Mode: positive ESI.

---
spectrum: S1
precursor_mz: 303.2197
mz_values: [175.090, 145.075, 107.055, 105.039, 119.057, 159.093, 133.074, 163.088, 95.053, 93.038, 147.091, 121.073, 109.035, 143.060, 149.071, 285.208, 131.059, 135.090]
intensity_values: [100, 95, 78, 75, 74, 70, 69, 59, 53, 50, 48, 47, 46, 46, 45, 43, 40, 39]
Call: Precursor loses H2O to 285.208. Retention 442 s.

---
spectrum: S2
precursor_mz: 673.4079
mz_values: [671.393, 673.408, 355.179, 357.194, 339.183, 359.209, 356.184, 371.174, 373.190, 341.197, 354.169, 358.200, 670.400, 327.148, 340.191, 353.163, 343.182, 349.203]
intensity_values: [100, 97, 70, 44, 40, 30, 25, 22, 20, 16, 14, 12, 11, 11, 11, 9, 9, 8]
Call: Ion formula C40H58NaO7+; adduct and structure open. This ion alone may not settle the call. Retention 433 s.

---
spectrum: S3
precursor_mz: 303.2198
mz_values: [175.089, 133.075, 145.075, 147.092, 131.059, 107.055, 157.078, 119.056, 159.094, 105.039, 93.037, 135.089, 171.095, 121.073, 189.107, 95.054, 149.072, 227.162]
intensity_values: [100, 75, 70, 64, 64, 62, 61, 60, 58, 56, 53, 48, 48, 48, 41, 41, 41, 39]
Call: Fragments with one fitting formula: 147.092 C9H11N2+. Retention 431 s.

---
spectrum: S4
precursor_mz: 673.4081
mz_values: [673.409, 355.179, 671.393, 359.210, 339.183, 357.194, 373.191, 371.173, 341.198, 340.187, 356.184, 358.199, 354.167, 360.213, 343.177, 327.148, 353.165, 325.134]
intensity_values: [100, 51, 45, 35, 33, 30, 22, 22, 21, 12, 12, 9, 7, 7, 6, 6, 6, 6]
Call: Ion formula C40H58NaO7+; adduct and structure open. This ion alone may not settle the call. Retention 440 s.

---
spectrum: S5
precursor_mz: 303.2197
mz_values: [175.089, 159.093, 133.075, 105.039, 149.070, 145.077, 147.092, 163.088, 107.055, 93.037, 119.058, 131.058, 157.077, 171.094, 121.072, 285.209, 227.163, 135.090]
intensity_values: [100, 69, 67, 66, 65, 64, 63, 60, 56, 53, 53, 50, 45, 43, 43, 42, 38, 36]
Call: Precursor loses H2O to 285.209. Fragments with one fitting formula: 147.092 C9H11N2+. Retention 437 s.

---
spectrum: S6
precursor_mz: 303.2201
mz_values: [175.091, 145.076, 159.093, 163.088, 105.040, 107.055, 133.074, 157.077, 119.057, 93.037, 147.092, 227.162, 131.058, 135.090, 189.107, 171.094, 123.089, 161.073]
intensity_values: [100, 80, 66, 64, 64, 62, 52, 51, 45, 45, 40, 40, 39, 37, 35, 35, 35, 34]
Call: No annotation. Retention 443 s.

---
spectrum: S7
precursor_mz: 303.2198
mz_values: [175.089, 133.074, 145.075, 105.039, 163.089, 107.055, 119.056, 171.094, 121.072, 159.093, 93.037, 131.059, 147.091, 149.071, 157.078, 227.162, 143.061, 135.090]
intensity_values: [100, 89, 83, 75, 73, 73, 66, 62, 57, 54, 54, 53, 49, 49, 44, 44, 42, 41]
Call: Fragments with one fitting formula: 143.061 C9H7N2+. Retention 439 s.

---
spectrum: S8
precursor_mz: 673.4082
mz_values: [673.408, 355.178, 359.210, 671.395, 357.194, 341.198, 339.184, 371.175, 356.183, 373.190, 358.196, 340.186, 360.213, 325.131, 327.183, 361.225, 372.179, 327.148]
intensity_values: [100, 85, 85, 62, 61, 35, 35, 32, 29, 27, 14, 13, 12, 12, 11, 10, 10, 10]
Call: Ion formula C40H58NaO7+; adduct and structure open. This ion alone may not settle the call. Retention 444 s.

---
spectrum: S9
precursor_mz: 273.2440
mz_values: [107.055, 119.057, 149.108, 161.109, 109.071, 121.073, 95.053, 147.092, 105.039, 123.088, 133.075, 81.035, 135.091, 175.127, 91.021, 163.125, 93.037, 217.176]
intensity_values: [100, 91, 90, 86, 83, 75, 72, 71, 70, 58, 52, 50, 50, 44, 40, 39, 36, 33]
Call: No confident match or formula. Retention 446 s.

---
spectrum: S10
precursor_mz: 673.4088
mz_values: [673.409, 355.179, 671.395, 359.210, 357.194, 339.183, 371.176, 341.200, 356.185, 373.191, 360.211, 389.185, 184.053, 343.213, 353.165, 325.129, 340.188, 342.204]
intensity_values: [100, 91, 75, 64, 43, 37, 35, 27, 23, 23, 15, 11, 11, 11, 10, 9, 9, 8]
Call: Ion formula C40H58NaO7+; adduct and structure open. This ion alone may not settle the call. Retention 442 s.

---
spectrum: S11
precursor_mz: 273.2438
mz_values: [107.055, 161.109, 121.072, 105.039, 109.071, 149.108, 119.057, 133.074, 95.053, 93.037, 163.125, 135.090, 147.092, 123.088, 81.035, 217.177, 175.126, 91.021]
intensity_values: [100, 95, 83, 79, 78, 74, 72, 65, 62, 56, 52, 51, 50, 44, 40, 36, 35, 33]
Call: No annotation. Retention 441 s.

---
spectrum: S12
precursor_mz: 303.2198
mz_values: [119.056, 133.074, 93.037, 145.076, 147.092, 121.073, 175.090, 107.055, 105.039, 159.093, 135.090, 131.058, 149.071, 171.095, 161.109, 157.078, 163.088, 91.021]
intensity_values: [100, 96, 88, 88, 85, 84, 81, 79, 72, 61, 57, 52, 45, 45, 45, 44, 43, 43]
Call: Fragments with one fitting formula: 147.092 C9H11N2+. Retention 432 s.

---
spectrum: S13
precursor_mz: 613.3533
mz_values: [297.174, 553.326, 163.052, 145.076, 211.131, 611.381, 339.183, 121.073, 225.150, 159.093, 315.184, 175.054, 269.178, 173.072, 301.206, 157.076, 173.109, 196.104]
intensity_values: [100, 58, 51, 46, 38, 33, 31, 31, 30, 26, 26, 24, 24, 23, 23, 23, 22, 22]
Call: Not annotated. Retention 437 s.

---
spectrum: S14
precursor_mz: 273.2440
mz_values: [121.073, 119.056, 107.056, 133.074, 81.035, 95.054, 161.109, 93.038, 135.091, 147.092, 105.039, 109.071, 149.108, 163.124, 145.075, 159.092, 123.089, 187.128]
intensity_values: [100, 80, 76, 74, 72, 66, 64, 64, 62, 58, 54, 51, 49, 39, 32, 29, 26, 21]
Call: Unknown. Retention 437 s.

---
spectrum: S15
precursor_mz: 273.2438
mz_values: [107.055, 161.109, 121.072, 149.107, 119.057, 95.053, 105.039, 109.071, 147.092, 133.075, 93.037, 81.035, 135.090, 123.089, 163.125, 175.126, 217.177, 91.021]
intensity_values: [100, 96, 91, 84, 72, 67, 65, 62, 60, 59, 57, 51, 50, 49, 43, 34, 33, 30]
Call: Not annotated. Retention 443 s.

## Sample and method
Organism: Lobophytum sp.
Mass spectrometer: maXis
Run details: material: soft coral extract
Project: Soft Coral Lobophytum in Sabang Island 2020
Keywords: Soft Coral, Diterpene, Cembranoids
